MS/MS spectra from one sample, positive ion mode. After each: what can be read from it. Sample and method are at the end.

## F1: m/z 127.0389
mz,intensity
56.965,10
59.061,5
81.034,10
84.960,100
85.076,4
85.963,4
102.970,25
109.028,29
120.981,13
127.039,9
Ion formula probably C6H7O3+. Some main peaks are unassigned, so the spectrum may be mixed. RT = 1.7 min

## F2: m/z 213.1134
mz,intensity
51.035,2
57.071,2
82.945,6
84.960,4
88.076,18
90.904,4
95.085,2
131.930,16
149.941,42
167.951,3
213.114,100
Likely inorganic or metal-containing ion. RT = 1.6 min

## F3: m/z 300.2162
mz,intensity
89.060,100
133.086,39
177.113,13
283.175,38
Ion formula probably C16H30NO4+. This spectrum alone may not be enough to confirm it. RT = 1.8 min

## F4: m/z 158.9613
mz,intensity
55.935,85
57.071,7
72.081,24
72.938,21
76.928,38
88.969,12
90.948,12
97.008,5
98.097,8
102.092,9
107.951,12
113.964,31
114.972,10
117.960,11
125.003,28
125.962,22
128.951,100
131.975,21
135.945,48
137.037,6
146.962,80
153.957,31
Likely inorganic or metal-containing ion. RT = 1.7 min

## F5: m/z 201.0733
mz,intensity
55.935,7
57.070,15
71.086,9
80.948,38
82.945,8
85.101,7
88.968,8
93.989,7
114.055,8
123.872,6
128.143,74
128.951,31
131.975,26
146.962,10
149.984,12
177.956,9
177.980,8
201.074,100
Likely inorganic or metal-containing ion. RT = 1.8 min

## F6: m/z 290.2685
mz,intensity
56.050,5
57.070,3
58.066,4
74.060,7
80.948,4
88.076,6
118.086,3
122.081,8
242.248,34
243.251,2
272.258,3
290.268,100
Tentatively N,N-bis(2-hydroxyethyl)dodecan-1-amine oxide, CCCCCCCCCCCC[N+]([O-])(CCO)CCO or a related isomer (C16H35NO3, [M+H]+). Likely class: Organonitrogen compounds. RT = 1.8 min.
Annotated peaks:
  56.050: C3H6N+
  57.070: C4H9+
  58.066: C3H8N+
  74.060: C3H8NO+
  88.076: C4H10NO+
  118.086: C5H12NO2+ loss of C11H24O
  122.081: C4H12NO3+ loss of C12H24
  242.248: C15H32NO+ loss of CH4O2
  272.258: C16H34NO2+ loss of H2O
  290.268: C16H36NO3+ (precursor)
Structure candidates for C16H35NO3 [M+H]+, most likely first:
  N,N-bis(2-hydroxyethyl)dodecan-1-amine oxide, CCCCCCCCCCCC[N+]([O-])(CCO)CCO 31%
  not listed 69%

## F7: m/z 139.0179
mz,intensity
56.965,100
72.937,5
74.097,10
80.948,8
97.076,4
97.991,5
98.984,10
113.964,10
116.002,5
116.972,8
Likely inorganic or metal-containing ion. RT = 1.8 min

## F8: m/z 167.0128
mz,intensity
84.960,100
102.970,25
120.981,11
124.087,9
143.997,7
Likely inorganic or metal-containing ion. RT = 1.8 min

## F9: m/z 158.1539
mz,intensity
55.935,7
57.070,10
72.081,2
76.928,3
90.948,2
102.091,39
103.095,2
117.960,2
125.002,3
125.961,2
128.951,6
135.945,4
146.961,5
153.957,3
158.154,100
Likely formula C9H19NO ([M+H]+, ion C9H20NO+). RT = 1.7 min.
Annotated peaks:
  57.070: C4H9+ loss of C5H11NO
  72.081: C4H10N+ loss of C5H10O
  102.091: C5H12NO+ loss of C4H8
  158.154: C9H20NO+ (precursor)
Structure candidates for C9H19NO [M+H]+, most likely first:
  3-methyl-N-(2-methylpropyl)butanamide, CC(C)CNC(=O)CC(C)C 6%
  N-(2-methylpropyl)pentanamide, CCCCC(=O)NCC(C)C 6%
  N,N-dibutylformamide, CCCCN(C=O)CCCC 5%
  not listed 83%

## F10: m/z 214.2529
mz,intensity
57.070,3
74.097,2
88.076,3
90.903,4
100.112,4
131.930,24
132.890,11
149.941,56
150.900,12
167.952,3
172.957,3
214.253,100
Ion formula probably C14H32N+. RT = 1.7 min

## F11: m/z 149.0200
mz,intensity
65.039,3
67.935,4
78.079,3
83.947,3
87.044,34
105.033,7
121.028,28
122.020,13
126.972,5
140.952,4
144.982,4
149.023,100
Fragments with one fitting formula: 65.039 C5H5+. No confident formula. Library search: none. RT = 1.7 min

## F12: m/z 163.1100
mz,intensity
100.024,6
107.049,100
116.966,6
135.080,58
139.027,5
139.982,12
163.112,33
Likely formula C11H14O ([M+H]+, ion C11H15O+). RT = 1.7 min.
Annotated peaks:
  107.049: C7H7O+ loss of C4H8
  135.080: C9H11O+ loss of C2H4
  163.112: C11H15O+ (precursor)

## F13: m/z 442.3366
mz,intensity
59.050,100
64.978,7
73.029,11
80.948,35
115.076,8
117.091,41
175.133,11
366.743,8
[M+NH4]+ of C21H44O8, probably PPG (7), CC(O)COC(C)COC(C)COC(C)COC(C)COC(C)COC(C)CO. Likely class: Organooxygen compounds. RT = 1.6 min.
Annotated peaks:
  59.050: C3H7O+
  73.029: C3H5O2+
  115.076: C6H11O2+
  117.091: C6H13O2+
  175.133: C9H19O3+
Structure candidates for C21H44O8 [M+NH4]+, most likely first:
  PPG (7), CC(O)COC(C)COC(C)COC(C)COC(C)COC(C)COC(C)CO 82%
  CC(O)COCC(C)OCC(C)OCC(C)OCC(C)OCC(C)OCC(C)O 3%
  not listed 15%

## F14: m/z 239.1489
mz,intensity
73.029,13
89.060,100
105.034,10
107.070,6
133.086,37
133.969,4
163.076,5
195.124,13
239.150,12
[M+H]+ of C10H22O6, probably pentaethylene glycol, OCCOCCOCCOCCOCCO. Likely class: Organooxygen compounds. RT = 1.6 min.
Annotated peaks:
  73.029: C3H5O2+ loss of C7H18O4
  89.060: C4H9O2+ from *CCOCCO
  105.034: C7H5O+ loss of C3H18O5
  107.070: C4H11O3+ from *OCCOCCO
  133.086: C6H13O3+ from *CCOCCOCCO
  195.124: C8H19O5+ loss of C2H4O
  239.150: C10H23O6+ (precursor)
Structure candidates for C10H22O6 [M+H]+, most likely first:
  pentaethylene glycol, OCCOCCOCCOCCOCCO 86%
  not listed 14%

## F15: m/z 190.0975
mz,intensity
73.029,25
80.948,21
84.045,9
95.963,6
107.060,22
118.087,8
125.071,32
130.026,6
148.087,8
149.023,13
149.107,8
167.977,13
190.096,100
Ion formula C10H12N3O+; adduct and structure open. A better scan would help confirm this. RT = 1.7 min

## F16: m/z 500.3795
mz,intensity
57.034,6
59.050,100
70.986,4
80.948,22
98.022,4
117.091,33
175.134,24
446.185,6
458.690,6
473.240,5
[M+NH4]+ of C24H50O9; best candidate, uncertain: PPG (8), CC(O)COC(C)COC(C)COC(C)COC(C)COC(C)COC(C)COC(C)CO. Likely class: Organooxygen compounds. RT = 1.7 min.
Annotated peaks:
  57.034: C3H5O+
  59.050: C3H7O+
  117.091: C6H13O2+
  175.134: C9H19O3+
Structure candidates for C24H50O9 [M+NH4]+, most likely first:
  PPG (8), CC(O)COC(C)COC(C)COC(C)COC(C)COC(C)COC(C)COC(C)CO 70%
  CC(O)COC(C)COC(C)COC(C)COCC(C)OCC(C)OCC(C)OCC(C)O 6%
  not listed 24%

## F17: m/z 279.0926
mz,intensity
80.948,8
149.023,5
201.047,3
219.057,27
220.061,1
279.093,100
Ion formula probably C18H16OP+. RT = 1.7 min

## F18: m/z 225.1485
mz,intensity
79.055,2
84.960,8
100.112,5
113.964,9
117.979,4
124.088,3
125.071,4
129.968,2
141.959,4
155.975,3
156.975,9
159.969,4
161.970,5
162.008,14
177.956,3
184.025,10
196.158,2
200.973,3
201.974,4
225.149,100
Ion formula probably C13H21O3+. This spectrum alone may not be enough to confirm it. RT = 1.8 min

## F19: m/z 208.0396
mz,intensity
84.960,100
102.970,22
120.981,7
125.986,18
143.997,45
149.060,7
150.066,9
Probably not a sample metabolite as such: calcium adduct ion, CaC7H10N3O2+. RT = 1.8 min

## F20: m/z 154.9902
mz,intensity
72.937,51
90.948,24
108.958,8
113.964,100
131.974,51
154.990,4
Likely inorganic or metal-containing ion. RT = 1.8 min

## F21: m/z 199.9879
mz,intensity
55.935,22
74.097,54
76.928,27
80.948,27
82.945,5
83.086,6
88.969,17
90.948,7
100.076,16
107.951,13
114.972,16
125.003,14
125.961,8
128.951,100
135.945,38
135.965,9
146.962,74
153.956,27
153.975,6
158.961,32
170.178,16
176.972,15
Likely inorganic or metal-containing ion. RT = 1.7 min

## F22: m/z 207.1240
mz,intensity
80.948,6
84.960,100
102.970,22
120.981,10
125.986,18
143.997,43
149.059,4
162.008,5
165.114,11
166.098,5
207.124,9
Ion formula probably C10H15N4O+. Another ion of the same compound would help confirm this. Some main peaks are unassigned, so the spectrum may be mixed. RT = 1.8 min

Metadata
Mass spectrometer: Q Exactive
Method: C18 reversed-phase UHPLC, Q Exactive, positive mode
Run type: blank
Title: EMP 500 Metabolomics
Keywords: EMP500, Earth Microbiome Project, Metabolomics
